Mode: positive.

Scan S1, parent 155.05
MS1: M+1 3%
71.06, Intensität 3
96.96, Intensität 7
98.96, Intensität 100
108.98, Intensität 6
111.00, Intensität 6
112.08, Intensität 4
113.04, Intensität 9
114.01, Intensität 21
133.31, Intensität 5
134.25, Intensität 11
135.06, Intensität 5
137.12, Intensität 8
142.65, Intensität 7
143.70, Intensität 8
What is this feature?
Ion formula probably C4H12O4P+. The call may need more than this one scan. It comes off at 27.0 min. CE 35.

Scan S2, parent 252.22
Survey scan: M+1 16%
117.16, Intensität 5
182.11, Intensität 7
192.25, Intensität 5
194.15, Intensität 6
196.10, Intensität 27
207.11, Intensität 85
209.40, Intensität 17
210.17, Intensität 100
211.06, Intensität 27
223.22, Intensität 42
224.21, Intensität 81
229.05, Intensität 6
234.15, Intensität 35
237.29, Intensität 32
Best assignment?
Ion formula probably C12H30NO4+. The call may need more than this one scan. It comes off at 27.6 min. CE 35.

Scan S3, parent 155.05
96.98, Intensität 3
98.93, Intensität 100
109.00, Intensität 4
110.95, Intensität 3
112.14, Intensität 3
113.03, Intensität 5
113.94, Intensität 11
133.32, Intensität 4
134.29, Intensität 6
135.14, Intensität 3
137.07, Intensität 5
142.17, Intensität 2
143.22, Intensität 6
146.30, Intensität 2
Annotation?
Ion formula probably C4H12O4P+. The call may need more than this one scan. It comes off at 27.2 min. CE 35.

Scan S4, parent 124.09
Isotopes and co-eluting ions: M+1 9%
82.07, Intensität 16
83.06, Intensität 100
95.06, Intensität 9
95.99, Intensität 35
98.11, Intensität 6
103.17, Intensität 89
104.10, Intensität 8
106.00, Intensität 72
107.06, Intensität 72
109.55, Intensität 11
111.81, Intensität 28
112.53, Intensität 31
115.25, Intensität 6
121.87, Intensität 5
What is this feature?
Ion formula probably C6H10N3+. The call may need more than this one scan. It comes off at 27.3 min. CE 35.

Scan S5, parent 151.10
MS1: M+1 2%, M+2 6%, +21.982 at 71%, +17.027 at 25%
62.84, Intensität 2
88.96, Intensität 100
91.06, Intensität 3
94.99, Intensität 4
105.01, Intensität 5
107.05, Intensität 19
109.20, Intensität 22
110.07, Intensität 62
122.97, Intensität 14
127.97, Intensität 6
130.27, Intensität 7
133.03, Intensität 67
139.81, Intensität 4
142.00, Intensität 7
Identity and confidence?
Ion formula probably C6H15O4+. The call may need more than this one scan. It comes off at 27.2 min. CE 35.

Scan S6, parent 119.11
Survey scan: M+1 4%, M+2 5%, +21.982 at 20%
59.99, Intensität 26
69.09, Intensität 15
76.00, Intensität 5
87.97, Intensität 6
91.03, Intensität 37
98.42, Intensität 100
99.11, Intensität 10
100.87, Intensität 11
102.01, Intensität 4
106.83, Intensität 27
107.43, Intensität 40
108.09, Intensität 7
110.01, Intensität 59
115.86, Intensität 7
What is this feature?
Ion formula probably C6H15O2+. The call may need more than this one scan. It comes off at 26.9 min. CE 35.

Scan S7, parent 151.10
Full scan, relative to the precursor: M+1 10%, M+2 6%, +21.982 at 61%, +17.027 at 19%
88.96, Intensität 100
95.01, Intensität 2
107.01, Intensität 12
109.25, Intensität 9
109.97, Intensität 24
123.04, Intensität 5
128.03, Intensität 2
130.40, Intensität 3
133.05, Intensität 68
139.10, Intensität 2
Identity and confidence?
Ion formula probably C6H15O4+. The call may need more than this one scan. It comes off at 27.4 min. CE 35.

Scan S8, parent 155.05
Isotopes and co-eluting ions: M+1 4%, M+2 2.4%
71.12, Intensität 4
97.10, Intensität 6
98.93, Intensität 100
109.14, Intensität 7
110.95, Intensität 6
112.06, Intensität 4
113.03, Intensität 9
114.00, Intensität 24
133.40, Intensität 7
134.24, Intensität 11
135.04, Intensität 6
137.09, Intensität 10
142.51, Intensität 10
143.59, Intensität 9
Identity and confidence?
Ion formula probably C4H12O4P+. The call may need more than this one scan. It comes off at 27.2 min. CE 35.

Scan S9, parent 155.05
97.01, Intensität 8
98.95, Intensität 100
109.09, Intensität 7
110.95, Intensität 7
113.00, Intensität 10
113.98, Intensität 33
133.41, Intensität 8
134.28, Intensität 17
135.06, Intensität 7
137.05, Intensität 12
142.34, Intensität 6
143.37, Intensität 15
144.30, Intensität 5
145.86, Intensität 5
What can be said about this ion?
Ion formula probably C4H12O4P+. The call may need more than this one scan. It comes off at 27.0 min. CE 35.

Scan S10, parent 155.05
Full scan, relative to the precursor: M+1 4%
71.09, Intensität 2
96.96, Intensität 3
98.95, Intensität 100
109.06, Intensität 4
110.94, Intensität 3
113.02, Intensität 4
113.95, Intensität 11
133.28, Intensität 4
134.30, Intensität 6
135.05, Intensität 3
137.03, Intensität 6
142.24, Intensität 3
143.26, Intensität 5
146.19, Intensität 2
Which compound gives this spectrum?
Ion formula probably C4H12O4P+. The call may need more than this one scan. It comes off at 27.1 min. CE 35.

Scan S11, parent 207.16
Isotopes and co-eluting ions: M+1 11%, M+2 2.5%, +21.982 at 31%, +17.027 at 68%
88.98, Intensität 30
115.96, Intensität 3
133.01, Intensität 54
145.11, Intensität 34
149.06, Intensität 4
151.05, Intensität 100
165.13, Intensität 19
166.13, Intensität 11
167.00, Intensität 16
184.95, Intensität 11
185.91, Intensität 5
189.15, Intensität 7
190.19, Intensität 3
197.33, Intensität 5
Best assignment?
Ion formula probably C10H23O4+. The call may need more than this one scan. It comes off at 27.4 min. CE 35.

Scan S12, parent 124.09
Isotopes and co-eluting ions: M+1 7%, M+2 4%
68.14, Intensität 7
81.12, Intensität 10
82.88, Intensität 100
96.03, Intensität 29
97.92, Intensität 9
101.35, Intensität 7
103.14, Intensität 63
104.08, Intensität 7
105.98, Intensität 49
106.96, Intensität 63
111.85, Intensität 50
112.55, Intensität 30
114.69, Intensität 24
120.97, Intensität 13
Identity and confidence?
Ion formula probably C6H10N3+. The call may need more than this one scan. It comes off at 27.2 min. CE 35.

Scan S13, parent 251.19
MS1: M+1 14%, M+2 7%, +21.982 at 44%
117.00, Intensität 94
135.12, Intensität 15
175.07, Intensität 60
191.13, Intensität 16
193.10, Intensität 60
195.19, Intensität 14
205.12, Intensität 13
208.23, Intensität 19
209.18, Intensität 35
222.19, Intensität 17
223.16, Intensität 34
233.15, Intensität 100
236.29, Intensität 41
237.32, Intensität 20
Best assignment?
Ion formula probably C12H27O5+. The call may need more than this one scan. It comes off at 27.1 min. CE 35.

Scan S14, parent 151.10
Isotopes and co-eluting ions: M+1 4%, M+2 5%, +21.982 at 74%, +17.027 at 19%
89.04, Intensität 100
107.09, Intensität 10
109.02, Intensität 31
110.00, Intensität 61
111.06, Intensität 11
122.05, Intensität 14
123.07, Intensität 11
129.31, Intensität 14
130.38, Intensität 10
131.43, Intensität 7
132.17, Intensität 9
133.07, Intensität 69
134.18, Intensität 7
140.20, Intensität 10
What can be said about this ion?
Ion formula probably C6H15O4+. The call may need more than this one scan. It comes off at 27.0 min. CE 35.

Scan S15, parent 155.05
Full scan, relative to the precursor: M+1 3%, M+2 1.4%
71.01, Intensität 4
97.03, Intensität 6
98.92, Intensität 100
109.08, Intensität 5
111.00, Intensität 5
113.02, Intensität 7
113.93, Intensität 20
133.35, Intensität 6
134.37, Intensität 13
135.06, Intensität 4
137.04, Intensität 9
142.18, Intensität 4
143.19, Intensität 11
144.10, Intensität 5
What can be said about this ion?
Ion formula probably C4H12O4P+. The call may need more than this one scan. It comes off at 26.9 min. CE 35.

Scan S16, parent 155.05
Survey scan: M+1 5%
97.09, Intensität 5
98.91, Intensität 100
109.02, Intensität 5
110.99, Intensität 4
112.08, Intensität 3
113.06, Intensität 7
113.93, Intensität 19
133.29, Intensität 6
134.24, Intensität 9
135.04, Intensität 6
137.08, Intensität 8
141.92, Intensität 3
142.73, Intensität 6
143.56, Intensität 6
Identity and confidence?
Ion formula probably C4H12O4P+. The call may need more than this one scan. It comes off at 26.9 min. CE 35.

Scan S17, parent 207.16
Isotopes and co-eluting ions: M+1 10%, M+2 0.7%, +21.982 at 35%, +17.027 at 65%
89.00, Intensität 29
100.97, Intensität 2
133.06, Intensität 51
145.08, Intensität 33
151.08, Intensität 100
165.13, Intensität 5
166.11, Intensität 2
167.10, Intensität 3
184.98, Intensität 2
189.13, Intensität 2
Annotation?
Ion formula probably C10H23O4+. The call may need more than this one scan. It comes off at 27.5 min. CE 35.

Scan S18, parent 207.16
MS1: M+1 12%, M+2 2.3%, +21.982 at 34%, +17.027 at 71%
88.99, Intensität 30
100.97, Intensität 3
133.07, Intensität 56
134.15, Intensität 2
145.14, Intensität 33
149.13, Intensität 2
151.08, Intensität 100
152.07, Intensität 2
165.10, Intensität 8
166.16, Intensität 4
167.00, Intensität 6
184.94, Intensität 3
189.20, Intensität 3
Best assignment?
Ion formula probably C10H23O4+. The call may need more than this one scan. It comes off at 27.4 min. CE 35.

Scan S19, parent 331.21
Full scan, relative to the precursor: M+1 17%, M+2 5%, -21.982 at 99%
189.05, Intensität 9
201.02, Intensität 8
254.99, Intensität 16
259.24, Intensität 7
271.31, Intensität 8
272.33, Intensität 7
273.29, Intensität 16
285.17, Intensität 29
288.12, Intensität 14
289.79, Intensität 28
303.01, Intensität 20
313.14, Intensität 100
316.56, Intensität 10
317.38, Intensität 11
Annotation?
Ion formula probably C17H31O6+. The call may need more than this one scan. It comes off at 27.3 min. CE 35.

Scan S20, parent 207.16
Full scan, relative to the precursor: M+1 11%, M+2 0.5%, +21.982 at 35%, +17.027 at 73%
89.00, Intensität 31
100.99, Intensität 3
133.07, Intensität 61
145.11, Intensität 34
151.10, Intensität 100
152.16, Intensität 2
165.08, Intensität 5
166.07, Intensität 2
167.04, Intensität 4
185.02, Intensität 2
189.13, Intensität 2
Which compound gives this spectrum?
Ion formula probably C10H23O4+. The call may need more than this one scan. It comes off at 27.5 min. CE 35.

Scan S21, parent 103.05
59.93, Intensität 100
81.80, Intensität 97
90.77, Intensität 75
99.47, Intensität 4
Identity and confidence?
Ion formula probably C3H7N2O2+. The call may need more than this one scan. It comes off at 26.9 min. CE 35.

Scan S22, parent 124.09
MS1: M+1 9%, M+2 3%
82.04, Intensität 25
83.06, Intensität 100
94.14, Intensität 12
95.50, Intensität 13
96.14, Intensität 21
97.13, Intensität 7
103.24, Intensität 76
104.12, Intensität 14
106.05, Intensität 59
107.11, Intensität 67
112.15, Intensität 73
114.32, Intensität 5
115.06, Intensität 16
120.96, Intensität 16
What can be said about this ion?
Ion formula probably C6H10N3+. The call may need more than this one scan. It comes off at 27.3 min. CE 35.

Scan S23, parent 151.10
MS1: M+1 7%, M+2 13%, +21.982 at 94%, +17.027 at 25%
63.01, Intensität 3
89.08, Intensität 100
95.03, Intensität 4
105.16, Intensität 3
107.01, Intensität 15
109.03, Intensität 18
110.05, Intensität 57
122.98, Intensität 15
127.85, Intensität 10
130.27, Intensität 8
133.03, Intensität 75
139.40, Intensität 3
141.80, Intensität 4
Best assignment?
Ion formula probably C6H15O4+. The call may need more than this one scan. It comes off at 26.9 min. CE 35.

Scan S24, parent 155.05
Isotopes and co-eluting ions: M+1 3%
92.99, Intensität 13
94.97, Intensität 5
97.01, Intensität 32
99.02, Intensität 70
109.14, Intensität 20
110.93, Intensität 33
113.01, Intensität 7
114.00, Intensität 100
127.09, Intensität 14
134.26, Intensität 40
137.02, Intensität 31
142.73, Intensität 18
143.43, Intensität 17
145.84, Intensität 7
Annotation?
Ion formula probably C4H12O4P+. The call may need more than this one scan. It comes off at 27.0 min. CE 35.

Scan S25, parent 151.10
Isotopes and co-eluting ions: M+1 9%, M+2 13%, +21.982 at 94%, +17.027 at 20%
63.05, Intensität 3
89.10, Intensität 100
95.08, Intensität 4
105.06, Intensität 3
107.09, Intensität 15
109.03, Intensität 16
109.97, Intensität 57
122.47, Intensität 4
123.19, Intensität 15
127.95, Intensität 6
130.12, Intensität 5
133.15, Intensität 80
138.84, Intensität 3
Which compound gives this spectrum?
Ion formula probably C6H15O4+. The call may need more than this one scan. It comes off at 27.1 min. CE 35.

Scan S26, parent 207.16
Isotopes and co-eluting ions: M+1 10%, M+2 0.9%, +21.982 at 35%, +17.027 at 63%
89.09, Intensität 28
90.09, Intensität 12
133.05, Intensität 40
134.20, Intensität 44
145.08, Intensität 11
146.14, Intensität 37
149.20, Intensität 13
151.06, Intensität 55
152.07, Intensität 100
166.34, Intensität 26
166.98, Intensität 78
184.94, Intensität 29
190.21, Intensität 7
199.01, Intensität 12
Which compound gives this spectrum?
Ion formula probably C10H23O4+. The call may need more than this one scan. It comes off at 27.5 min. CE 35.

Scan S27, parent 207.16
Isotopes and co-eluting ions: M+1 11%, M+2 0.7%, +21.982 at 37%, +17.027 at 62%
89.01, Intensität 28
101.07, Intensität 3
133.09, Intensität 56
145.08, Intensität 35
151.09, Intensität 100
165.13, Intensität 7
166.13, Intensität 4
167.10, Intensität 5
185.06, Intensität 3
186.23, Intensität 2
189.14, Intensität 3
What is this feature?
Ion formula probably C10H23O4+. The call may need more than this one scan. It comes off at 27.6 min. CE 35.

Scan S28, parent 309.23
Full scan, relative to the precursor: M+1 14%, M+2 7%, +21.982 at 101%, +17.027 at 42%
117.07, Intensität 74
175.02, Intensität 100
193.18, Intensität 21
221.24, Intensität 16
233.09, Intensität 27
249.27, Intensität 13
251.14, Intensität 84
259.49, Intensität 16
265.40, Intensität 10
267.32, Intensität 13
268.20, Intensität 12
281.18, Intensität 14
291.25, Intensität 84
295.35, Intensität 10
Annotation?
Ion formula probably C15H33O6+. The call may need more than this one scan. It comes off at 27.3 min. CE 35.

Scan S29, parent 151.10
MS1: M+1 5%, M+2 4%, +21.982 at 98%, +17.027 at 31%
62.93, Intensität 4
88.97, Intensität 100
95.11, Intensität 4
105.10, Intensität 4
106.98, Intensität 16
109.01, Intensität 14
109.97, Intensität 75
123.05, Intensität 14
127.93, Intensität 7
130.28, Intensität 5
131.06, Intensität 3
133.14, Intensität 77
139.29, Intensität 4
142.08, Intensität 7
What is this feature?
Ion formula probably C6H15O4+. The call may need more than this one scan. It comes off at 27.1 min. CE 35.

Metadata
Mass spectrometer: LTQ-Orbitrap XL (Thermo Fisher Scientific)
This injection: blank injection
Study: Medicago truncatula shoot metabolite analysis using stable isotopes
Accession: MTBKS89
